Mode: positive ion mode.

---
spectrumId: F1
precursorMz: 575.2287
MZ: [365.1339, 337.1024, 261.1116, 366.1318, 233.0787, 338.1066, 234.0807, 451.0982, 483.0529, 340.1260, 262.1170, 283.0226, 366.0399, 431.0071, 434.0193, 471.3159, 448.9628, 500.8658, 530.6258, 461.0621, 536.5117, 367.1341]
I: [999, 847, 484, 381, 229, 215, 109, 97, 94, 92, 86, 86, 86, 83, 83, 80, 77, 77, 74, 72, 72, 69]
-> C31H36NaO9+; most likely C31H36O9 as [M+Na]+. No structure assigned. Elutes at 1.9 min.
Annotated peaks: 233.0787 = C11H14NaO4+ | 261.1116 = C15H17O4+ | 337.1024 = C18H18NaO5+ | 365.1339 = C20H22NaO5+ | 366.1318 = C18H22O8+• | 451.0982 = C22H20NaO9+ loss of C9H16

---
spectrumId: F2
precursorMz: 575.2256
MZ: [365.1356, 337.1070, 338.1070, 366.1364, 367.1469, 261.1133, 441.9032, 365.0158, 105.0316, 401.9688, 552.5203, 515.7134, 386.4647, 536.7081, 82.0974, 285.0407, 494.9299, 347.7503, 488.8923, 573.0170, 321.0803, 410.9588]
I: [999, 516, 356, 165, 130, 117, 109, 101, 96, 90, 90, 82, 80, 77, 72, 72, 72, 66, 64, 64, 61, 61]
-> Best ion formula, uncertain: C31H36NaO9+. Elutes at 2.4 min.
Annotated peaks: 105.0316 = C5H6NaO+ | 261.1133 = C15H17O4+ | 337.1070 = C20H17O5+ | 365.1356 = C20H22NaO5+

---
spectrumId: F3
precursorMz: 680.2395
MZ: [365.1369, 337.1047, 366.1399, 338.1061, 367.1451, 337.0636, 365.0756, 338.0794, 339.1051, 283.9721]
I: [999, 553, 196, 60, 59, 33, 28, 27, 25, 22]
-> Tentative formulas, best first: C28H42NO18+ (80% of fragment height). If right, neutral C28H38O18, [M+NH4]+. Under C28H42NO18+: main product ions: 365.1369 C22H21O5+, 337.1047 C20H17O5+. Elutes at 4.3 min.

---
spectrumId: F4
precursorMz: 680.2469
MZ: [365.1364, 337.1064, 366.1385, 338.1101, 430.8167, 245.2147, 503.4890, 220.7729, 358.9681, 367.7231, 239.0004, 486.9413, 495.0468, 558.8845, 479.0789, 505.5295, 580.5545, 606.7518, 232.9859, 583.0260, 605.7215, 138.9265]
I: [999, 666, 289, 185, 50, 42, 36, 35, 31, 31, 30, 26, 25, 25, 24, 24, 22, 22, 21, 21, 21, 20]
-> Tentative formulas, best first: C37H39NNaO10+ (60% of fragment height). Elutes at 5.9 min.

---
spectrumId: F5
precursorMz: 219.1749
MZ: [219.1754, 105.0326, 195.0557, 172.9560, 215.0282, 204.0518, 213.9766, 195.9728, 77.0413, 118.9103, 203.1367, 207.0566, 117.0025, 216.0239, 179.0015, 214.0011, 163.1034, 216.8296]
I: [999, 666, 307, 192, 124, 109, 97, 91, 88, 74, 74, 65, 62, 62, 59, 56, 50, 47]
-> Best ion formula, uncertain: C15H23O+. This scan alone may not settle the call. Elutes at 6.0 min.

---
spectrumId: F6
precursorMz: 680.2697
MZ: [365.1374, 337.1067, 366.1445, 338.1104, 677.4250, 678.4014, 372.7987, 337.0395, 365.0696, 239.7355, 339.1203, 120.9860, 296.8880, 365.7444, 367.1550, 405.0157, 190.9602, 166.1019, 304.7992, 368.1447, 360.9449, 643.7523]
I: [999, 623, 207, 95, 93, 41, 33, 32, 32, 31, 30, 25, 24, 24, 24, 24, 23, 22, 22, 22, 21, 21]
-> Tentative formulas, best first: C36H42NO12+ (64% of fragment height). Elutes at 6.3 min.

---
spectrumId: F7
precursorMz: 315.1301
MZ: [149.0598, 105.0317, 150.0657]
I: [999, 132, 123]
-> Tentative formulas, best first: C12H19N4O6+ (67% of fragment height). Elutes at 6.3 min.

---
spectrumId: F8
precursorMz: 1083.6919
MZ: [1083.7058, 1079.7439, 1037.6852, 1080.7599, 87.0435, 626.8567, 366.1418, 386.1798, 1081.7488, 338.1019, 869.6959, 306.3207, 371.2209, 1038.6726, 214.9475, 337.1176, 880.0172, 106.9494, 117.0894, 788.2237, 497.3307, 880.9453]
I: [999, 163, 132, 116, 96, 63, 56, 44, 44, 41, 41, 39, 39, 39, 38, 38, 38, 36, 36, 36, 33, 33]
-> Precursor loses CH3NO to 1038.6726, CH2O2 to 1037.6852. Fragments with one fitting formula: 87.0435 C4H7O2+. Elutes at 7.7 min.

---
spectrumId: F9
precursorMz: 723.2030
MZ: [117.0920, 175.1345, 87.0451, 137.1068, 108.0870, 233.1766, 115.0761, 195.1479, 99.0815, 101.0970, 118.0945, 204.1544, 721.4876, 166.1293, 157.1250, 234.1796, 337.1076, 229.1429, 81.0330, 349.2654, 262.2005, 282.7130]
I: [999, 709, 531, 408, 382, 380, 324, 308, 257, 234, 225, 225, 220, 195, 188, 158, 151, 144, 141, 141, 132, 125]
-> Fragments with one fitting formula: 137.1068 C8H13N2+, 115.0761 C6H11O2+. Elutes at 8.7 min.

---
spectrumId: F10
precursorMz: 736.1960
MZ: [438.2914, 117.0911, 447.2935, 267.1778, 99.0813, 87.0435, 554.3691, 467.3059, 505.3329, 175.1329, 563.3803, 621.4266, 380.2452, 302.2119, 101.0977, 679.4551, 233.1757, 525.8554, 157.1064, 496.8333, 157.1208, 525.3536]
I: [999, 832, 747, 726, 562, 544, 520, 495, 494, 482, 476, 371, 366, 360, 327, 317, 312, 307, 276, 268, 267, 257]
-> Fragments with one fitting formula: 117.0911 C6H13O2+, 87.0435 C4H7O2+. Elutes at 8.8 min.

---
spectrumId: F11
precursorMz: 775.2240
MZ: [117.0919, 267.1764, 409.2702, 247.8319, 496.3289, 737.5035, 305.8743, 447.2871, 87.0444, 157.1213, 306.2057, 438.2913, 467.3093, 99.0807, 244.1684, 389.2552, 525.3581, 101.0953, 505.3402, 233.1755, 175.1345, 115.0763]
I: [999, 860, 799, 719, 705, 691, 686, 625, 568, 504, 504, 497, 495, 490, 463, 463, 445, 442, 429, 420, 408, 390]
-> Fragments with one fitting formula: 99.0807 C6H11O+, 87.0444 C4H7O2+. Elutes at 10.0 min.

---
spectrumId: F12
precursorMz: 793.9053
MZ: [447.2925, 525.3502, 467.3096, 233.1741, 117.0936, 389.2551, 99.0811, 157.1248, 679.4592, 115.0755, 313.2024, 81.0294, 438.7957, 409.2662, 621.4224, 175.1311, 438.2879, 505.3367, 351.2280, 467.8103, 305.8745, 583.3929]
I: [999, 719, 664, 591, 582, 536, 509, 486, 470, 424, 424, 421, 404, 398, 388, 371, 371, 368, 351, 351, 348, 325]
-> Fragments with one fitting formula: 115.0755 C6H11O2+, 99.0811 C6H11O+. Elutes at 10.6 min.

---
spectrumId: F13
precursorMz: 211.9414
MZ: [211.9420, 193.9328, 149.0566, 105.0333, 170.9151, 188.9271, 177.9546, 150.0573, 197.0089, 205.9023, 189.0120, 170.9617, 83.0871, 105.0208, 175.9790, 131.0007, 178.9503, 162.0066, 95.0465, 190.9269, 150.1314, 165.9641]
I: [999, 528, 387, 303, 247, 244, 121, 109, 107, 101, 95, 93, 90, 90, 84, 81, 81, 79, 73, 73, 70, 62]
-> Best ion formula, uncertain: C3H3NO6PS+. This scan alone may not settle the call. Elutes at 11.2 min.

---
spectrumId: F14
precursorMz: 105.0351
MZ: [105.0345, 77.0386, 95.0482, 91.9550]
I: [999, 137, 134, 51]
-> Ion formula C7H5O+; adduct and structure open. Elutes at 12.8 min.

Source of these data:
Acquired on: maXis
Study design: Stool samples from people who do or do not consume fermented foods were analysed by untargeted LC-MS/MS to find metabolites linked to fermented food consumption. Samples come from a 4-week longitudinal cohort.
Sample metadata: run type: blank
Study: Danone fermentation study
